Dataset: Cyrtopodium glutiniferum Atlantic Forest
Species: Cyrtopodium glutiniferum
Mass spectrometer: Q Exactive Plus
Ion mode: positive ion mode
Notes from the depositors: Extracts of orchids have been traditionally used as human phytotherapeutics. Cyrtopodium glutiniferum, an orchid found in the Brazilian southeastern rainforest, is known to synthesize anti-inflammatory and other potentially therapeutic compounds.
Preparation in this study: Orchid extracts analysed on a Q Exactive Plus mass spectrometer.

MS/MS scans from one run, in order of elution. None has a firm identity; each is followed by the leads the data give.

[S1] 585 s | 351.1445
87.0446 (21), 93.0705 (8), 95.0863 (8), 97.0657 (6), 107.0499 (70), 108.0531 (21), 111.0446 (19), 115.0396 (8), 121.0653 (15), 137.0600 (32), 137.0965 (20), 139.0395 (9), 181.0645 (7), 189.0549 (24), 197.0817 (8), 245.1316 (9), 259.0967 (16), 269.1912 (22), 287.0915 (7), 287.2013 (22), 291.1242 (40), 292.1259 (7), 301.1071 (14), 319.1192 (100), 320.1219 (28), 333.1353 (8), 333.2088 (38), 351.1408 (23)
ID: Neutral losses: CH4O to 319.1192, C2H4O2 to 291.1242. Ion C18H23O7+, likely [M+H]+ of C18H22O7; structure open.

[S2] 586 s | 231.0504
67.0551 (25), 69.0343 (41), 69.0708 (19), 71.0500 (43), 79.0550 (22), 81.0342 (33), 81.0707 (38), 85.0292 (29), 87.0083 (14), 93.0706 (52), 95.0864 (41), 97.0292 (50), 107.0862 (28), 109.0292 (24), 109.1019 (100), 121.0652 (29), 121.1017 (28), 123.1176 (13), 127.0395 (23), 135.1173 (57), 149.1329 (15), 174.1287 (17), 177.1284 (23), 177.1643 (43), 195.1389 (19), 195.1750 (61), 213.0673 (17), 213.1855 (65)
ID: Tentative composition C9H11O7+. This spectrum alone may not be enough to confirm it.
Candidates, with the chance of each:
O=C(O)CC(=O)OCC1OC(O)C(O)C(O)C1O as [M+H-2H2O]+: 0.17
O=C(O)CC(=O)OC1C(O)C(O)OC(CO)C1O as [M+H-2H2O]+: 0.05
O=C1CC(=O)OC2C(O)C(O)OC(CO1)C2O as [M+H-H2O]+: 0.04
other: 0.74

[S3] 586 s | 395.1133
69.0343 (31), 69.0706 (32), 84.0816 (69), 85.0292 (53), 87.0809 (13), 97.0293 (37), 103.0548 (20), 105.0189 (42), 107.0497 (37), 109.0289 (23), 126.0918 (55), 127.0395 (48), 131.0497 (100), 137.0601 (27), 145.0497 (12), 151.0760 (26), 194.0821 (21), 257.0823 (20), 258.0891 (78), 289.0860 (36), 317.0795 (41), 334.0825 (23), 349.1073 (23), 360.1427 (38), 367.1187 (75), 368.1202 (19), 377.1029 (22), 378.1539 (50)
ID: Neutral losses: H2O to 377.1029, CO to 367.1187. Fragments with one fitting formula: 127.0395 C6H7O3+, 126.0918 C7H12NO+, 105.0189 C3H5O4+, 85.0292 C4H5O2+, 84.0816 C5H10N+. Commonly read as 84.0816 (lysine or pipecolate immonium), though other structures fit. Ranked ion formulas (unconfirmed): C14H23N2O9S+, score 0.43. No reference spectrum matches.

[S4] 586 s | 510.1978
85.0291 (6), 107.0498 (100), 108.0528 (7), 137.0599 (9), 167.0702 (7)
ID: Tentative composition C24H32NO11+.

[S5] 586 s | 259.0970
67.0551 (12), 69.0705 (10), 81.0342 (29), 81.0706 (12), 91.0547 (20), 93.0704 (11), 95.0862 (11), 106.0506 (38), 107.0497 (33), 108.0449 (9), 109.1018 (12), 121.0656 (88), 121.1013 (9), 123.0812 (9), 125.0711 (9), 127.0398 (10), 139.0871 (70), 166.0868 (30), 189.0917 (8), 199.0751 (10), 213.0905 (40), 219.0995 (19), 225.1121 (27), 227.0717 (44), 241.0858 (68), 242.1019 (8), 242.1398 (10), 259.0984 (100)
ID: Neutral losses: CH4O to 227.0717. Ion C15H15O4+, likely [M+H]+ of C15H14O4; structure open.

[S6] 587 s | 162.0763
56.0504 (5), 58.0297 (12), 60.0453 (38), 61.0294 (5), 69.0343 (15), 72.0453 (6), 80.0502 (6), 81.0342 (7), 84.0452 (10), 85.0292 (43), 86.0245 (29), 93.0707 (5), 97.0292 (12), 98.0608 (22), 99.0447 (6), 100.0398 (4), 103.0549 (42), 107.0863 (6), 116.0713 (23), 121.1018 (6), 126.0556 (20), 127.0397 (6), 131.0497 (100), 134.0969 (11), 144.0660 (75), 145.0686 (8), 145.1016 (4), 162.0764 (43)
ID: Neutral losses: H2O to 144.0660, 2 H2O to 126.0556, CH2O2 to 116.0713, CH2O2 + H2O to 98.0608. Ion formula C6H12NO4+; adduct and structure open.
Candidates, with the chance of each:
2-amino-3,4,5,6-tetrahydroxyhexanal, NC(C=O)C(O)C(O)C(O)CO as [M+H-H2O]+: 0.11
Glucosamine, NC1C(O)OC(CO)C(O)C1O as [M+H-H2O]+: 0.05
3-amino-2,3-dideoxy-scyllo-inosose, NC1CC(=O)C(O)C(O)C1O as [M+H]+: 0.03
other: 0.81

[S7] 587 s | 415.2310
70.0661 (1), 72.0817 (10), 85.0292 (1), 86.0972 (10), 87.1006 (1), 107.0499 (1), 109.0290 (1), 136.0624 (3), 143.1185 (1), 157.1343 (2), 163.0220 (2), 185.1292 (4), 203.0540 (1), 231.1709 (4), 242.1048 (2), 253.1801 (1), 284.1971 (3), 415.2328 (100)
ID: Fragments with one fitting formula: 157.1343 C8H17N2O+, 143.1185 C7H15N2O+, 136.0624 C5H6N5+, 107.0499 C7H7O+, 86.0972 C5H12N+. Commonly read as 136.0624 (protonated adenine), 86.0972 (leucine or isoleucine immonium), though other structures fit. No confident formula. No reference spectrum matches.

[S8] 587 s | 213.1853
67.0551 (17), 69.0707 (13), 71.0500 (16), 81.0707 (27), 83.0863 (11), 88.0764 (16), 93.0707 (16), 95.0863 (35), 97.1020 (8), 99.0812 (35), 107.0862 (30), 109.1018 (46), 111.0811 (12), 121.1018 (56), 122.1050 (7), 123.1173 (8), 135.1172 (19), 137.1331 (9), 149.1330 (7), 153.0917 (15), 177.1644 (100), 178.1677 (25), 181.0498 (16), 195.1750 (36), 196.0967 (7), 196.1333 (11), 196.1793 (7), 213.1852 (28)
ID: Neutral losses: H2O to 195.1750, 2 H2O to 177.1644. Ion C13H25O2+, likely [M+H]+ of C13H24O2; structure open.

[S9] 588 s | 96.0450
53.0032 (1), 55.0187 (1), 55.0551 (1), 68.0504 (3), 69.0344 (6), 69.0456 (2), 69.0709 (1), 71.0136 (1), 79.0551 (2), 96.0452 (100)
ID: Neutral losses: HCN to 69.0344, CO to 68.0504. No confident formula. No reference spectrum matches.

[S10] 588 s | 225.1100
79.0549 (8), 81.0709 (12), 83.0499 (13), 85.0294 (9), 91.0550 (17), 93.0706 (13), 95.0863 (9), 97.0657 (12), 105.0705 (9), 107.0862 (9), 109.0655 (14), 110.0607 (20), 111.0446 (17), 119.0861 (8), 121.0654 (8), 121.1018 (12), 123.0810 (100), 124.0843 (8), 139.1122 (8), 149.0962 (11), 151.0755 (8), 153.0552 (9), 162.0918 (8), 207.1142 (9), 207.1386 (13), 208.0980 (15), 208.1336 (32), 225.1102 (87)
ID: Tentative composition C10H18NaO4+. This spectrum alone may not be enough to confirm it.

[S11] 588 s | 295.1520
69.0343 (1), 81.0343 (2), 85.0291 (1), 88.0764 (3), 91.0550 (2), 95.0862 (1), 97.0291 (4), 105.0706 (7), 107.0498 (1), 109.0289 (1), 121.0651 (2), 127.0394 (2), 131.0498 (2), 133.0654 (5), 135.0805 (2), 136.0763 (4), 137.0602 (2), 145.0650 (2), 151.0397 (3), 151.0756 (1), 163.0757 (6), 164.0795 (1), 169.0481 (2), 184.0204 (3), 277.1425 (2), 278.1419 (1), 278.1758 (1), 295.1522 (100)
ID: Neutral losses: H2O to 277.1425. Tentative composition C14H24NaO5+. This ion alone may not settle the call.

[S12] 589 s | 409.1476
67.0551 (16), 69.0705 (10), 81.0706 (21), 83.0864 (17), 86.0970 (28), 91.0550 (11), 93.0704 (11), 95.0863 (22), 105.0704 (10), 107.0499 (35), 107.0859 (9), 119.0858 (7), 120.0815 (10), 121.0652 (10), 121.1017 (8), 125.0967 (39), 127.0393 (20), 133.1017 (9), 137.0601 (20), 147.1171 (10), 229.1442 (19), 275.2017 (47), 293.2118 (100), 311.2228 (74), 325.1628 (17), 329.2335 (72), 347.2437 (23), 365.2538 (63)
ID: Fragments with one fitting formula: 125.0967 C8H13O+, 107.0499 C7H7O+, 95.0863 C7H11+, 86.0970 C5H12N+, 81.0706 C6H9+. Commonly read as 86.0970 (leucine or isoleucine immonium), though other structures fit. No confident formula. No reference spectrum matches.

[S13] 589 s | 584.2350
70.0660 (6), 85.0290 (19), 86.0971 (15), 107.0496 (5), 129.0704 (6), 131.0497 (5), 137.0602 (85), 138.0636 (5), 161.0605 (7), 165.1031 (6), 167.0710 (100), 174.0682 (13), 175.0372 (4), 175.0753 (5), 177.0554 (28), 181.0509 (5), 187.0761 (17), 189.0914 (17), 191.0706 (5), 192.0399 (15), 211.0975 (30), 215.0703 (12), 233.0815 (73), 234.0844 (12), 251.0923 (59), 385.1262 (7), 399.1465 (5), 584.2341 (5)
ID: [M+NH4]+ of C27H34O13; a weak lead is COc1cc(CC2C(=O)OCC2C(O)c2cc(OC)c(OC3OC(CO)C(O)C(O)C3O)c(OC)c2)ccc1O or something close to it.

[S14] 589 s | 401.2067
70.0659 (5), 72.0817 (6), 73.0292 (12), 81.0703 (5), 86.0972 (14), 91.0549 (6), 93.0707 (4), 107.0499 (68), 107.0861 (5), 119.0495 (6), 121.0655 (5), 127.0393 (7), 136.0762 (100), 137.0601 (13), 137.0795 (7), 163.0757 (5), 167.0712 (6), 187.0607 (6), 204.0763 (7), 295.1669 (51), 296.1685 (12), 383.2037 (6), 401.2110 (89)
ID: Fragments with one fitting formula: 136.0762 C8H10NO+, 127.0393 C6H7O3+, 107.0499 C7H7O+, 86.0972 C5H12N+, 73.0292 C3H5O2+. Commonly read as 136.0762 (tyrosine immonium), though other structures fit. No confident formula. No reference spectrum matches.

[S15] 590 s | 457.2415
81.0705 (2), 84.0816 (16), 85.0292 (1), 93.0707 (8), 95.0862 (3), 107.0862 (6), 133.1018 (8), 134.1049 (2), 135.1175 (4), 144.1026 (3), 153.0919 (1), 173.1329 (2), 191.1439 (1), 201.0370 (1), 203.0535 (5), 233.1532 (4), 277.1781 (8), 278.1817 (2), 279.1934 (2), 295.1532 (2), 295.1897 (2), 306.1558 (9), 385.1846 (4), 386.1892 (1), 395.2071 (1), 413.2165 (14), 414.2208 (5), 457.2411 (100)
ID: Neutral losses: C6H10O5 to 295.1897, C6H12O6 to 277.1781. Fragments with one fitting formula: 135.1175 C10H15+, 133.1018 C10H13+, 107.0862 C8H11+, 93.0707 C7H9+, 84.0816 C5H10N+. Commonly read as 84.0816 (lysine or pipecolate immonium), though other structures fit. No confident formula. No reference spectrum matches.

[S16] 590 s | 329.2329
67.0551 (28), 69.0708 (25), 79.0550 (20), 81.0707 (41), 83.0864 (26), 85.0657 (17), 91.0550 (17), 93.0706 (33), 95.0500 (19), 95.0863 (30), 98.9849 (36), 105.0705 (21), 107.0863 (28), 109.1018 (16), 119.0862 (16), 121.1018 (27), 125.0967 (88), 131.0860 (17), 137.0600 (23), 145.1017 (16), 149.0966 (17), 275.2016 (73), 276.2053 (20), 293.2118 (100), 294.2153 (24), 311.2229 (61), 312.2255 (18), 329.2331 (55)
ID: Neutral losses: H2O to 311.2229, 2 H2O to 293.2118, 3 H2O to 275.2016. Fragments with one fitting formula: 125.0967 C8H13O+, 107.0863 C8H11+, 95.0863 C7H11+, 93.0706 C7H9+, 81.0707 C6H9+. No confident formula. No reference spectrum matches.

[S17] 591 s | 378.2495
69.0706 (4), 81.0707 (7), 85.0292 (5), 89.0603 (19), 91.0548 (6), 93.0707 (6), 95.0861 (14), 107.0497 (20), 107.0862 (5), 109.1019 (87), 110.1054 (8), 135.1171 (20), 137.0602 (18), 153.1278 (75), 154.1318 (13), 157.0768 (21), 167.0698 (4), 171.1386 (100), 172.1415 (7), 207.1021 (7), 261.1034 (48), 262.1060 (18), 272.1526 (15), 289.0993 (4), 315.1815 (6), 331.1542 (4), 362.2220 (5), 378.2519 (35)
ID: Fragments with one fitting formula: 171.1386 C10H19O2+, 153.1278 C10H17O+, 109.1019 C8H13+, 107.0497 C7H7O+. Ranked ion formulas (unconfirmed): C18H36NO7+, score 0.67. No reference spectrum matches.

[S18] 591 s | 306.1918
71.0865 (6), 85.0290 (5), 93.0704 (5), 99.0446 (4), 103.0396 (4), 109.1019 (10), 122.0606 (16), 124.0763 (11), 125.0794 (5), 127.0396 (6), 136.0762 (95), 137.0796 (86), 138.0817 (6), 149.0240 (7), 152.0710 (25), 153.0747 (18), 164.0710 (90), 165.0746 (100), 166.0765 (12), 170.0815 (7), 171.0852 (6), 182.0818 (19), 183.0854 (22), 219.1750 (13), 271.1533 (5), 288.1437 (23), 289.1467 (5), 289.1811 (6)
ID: Tentative composition C14H28NO6+.

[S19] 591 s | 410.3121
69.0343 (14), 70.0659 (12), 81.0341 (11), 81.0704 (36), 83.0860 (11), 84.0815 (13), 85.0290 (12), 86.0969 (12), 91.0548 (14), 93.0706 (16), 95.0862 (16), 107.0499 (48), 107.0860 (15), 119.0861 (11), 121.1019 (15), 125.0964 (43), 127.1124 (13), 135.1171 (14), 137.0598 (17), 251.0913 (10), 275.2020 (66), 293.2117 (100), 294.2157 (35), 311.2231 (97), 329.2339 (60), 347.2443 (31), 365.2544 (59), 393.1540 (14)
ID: Neutral losses: C2H7N to 365.2544. Fragments with one fitting formula: 125.0964 C8H13O+, 107.0499 C7H7O+, 95.0862 C7H11+, 93.0706 C7H9+, 81.0704 C6H9+. No confident formula. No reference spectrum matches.
